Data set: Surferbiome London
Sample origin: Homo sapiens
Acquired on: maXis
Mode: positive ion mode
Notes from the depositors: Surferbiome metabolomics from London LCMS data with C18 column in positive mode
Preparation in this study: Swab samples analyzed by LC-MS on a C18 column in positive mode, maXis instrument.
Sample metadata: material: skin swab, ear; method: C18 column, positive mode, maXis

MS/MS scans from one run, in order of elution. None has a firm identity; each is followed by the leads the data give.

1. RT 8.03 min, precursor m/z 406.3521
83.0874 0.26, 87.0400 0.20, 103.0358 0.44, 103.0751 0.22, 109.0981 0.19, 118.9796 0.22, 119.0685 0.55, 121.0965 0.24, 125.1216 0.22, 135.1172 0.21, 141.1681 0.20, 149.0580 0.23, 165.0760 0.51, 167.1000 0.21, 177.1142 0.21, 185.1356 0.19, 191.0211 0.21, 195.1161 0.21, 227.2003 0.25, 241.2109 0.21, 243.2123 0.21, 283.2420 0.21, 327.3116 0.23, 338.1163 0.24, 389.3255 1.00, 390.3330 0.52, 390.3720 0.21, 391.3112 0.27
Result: Fragments with one fitting formula: 135.1172 C10H15+, 121.0965 C4H13N2O2+, 103.0751 C5H11O2+. No formula scored well. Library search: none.

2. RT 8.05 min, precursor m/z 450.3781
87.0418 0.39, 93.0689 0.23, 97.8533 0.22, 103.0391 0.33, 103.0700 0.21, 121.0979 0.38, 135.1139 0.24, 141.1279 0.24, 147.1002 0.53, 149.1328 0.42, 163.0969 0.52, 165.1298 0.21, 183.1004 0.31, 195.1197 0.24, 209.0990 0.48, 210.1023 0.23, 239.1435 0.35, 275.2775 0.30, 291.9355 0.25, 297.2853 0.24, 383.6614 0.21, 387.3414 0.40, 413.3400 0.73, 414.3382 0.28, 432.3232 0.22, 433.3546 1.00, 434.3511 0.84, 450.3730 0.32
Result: Fragments with one fitting formula: 149.1328 C11H17+, 103.0391 C4H7O3+, 93.0689 C7H9+. No formula scored well. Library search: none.

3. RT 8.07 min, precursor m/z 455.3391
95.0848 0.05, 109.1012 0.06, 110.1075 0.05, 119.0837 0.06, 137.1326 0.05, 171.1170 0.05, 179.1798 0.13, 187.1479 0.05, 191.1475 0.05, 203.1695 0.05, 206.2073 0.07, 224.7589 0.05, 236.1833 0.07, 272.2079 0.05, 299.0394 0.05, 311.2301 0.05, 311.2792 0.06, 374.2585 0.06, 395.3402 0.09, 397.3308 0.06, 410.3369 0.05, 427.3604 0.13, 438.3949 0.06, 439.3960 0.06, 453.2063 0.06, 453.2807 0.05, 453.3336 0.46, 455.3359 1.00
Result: Fragments with one fitting formula: 171.1170 C13H15+, 137.1326 C10H17+, 109.1012 C8H13+, 95.0848 C7H11+. No formula scored well. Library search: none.

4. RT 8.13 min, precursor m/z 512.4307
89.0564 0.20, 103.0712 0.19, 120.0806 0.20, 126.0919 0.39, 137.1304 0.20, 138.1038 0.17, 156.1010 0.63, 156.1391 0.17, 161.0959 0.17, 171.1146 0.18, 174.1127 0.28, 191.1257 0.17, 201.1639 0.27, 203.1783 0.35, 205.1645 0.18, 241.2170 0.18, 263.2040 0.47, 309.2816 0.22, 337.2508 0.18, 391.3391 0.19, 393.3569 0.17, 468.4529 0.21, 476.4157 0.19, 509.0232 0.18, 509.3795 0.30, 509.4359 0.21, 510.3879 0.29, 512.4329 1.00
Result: Fragments with one fitting formula: 174.1127 C8H16NO3+, 120.0806 C8H10N+. Possible markers: 120.0806 (phenylalanine immonium). No formula scored well. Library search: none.

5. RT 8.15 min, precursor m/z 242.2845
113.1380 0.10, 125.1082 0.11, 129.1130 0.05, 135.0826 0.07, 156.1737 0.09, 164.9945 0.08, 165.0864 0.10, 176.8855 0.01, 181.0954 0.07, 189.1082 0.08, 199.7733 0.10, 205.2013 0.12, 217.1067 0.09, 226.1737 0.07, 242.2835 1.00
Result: Best ion formula, uncertain: C16H36N+.

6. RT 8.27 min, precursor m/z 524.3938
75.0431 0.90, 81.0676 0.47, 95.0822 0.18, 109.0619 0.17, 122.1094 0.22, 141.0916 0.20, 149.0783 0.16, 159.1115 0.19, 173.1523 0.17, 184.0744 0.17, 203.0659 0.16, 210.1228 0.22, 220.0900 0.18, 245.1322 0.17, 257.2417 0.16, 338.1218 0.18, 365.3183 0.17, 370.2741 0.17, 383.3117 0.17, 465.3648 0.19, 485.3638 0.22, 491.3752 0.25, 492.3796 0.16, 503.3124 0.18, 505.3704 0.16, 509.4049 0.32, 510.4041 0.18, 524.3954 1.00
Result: Fragments with one fitting formula: 75.0431 C3H7O2+. No formula scored well. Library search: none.

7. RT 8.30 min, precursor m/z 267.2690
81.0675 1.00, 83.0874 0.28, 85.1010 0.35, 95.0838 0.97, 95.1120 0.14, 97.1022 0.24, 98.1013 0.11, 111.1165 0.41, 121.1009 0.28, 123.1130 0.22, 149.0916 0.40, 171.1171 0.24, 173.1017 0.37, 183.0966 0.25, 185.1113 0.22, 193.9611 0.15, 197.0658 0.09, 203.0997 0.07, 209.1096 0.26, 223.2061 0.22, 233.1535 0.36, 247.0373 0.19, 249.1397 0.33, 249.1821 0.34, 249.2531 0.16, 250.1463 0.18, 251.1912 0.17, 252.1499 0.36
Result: Composition C18H35O+; not identified further. Much of the strong signal is not assigned to this ion.

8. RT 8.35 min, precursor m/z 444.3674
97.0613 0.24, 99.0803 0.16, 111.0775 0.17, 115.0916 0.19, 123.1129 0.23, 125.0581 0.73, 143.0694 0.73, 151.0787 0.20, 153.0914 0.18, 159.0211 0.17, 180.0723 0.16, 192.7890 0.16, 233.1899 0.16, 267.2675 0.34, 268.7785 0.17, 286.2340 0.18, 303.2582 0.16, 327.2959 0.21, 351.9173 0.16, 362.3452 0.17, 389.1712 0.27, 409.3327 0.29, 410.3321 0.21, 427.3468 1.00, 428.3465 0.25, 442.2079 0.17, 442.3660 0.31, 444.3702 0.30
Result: Fragments with one fitting formula: 153.0914 C9H13O2+, 99.0803 C6H11O+. No formula scored well. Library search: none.

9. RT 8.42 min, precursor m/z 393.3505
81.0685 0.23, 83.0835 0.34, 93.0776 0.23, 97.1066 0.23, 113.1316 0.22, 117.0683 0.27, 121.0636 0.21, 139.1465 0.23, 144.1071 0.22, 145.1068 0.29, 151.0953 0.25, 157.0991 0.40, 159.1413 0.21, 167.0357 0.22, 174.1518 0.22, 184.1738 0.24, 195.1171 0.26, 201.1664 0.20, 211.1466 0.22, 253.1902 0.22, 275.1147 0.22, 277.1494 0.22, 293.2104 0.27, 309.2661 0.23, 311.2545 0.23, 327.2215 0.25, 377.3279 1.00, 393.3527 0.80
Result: Fragments with one fitting formula: 113.1316 C8H17+. No formula scored well. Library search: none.

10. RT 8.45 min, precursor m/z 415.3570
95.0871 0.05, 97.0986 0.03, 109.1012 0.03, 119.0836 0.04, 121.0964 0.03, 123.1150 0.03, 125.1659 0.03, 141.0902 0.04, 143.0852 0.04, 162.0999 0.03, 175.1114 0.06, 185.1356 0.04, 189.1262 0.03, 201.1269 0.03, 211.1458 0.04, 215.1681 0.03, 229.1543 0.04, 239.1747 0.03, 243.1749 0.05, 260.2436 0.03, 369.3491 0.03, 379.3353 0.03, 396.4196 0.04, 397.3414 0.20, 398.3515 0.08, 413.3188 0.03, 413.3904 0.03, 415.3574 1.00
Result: Best ion formula, uncertain: C28H47O2+.

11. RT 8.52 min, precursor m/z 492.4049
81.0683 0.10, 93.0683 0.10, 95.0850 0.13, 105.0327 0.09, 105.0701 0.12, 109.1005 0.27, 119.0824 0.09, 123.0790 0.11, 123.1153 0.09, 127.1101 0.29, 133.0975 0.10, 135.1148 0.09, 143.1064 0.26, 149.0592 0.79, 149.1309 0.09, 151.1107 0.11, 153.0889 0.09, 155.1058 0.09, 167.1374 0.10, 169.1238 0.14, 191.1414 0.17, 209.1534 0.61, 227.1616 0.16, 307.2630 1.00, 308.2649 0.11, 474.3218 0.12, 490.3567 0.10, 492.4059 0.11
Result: Best ion formula, uncertain: C30H54NO4+. Confidence 0.52.
Peaks: 95.0850 C7H11+; 105.0327 C7H5O+; 105.0701 C8H9+; 109.1005 C8H13+; 123.0790 C8H11O+; 123.1153 C9H15+; 143.1064 C8H15O2+; 149.0592 C9H9O2+; 149.1309 C11H17+; 151.1107 C10H15O+; 155.1058 C9H15O2+; 191.1414 C13H19O+; 209.1534 C13H21O2+; 307.2630 C20H35O2+; 492.4059 C30H54NO4+ (precursor)

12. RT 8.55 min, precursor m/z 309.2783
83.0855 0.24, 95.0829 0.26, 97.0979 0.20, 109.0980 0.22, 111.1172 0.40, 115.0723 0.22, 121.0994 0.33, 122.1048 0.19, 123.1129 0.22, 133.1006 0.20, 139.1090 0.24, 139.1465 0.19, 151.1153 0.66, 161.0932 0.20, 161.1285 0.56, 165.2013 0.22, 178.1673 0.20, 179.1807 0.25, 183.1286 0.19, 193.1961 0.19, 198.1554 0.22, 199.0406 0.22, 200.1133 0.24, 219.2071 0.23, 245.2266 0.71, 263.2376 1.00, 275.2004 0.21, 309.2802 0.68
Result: Fragments with one fitting formula: 111.1172 C8H15+, 83.0855 C6H11+. No formula scored well. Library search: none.

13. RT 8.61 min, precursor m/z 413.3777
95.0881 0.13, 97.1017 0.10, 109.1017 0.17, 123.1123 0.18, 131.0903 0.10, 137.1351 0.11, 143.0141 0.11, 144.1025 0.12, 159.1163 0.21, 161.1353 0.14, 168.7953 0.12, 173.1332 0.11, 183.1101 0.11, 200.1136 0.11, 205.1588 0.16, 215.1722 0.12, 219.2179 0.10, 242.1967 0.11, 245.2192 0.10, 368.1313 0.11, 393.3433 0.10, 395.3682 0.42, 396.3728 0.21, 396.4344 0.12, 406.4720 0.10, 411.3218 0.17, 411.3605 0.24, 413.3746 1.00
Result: Best ion formula, uncertain: C29H49O+.

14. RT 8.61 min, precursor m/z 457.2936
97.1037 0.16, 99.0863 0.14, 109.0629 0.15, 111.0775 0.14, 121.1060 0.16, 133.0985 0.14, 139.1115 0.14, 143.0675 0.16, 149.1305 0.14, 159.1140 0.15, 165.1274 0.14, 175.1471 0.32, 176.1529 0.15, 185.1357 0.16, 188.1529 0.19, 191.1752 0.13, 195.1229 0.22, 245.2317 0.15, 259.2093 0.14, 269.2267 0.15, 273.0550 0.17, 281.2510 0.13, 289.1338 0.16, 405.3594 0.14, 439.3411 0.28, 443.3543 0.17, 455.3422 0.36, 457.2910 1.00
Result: Best ion formula, uncertain: C26H42NaO5+. Another ion of the same compound would help confirm this.

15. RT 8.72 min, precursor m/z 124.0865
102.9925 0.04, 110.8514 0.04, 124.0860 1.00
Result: Best ion formula, uncertain: C6H10N3+. A better scan would help confirm this.

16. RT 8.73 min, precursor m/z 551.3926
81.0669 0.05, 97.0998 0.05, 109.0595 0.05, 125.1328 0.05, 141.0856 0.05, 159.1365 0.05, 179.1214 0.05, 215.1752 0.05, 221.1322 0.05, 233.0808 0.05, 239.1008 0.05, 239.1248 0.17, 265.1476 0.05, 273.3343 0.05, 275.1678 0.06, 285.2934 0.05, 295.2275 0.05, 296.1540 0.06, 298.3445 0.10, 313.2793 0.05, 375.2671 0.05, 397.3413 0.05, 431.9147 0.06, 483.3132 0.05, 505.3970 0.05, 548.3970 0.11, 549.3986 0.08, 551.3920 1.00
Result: Fragments with one fitting formula: 125.1328 C9H17+, 97.0998 C7H13+. No formula scored well. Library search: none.

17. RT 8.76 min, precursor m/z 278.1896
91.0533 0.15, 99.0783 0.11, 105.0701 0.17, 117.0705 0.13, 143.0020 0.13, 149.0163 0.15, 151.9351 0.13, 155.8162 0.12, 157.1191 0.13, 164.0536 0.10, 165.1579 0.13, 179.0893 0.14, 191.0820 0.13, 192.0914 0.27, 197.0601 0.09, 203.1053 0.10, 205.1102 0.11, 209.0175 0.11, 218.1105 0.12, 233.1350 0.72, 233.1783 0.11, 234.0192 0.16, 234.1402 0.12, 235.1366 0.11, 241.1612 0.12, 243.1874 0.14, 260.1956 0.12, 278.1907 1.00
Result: Best ion formula, uncertain: C20H24N+. Much of the strong signal is not assigned to this ion.

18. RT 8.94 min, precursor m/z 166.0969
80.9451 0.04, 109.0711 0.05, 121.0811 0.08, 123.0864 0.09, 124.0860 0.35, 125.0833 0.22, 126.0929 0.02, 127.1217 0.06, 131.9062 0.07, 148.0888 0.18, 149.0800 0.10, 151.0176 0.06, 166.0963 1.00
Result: Best ion formula, uncertain: C8H12N3O+. A better scan would help confirm this.

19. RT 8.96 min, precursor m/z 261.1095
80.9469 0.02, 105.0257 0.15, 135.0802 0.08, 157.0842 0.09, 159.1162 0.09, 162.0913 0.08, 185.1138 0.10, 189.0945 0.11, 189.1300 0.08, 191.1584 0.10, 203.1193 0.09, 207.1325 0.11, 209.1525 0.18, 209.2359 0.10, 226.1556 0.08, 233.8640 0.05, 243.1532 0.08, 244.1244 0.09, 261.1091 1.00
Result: Fragments with one fitting formula: 159.1162 C12H15+, 135.0802 C9H11O+. No formula scored well. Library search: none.
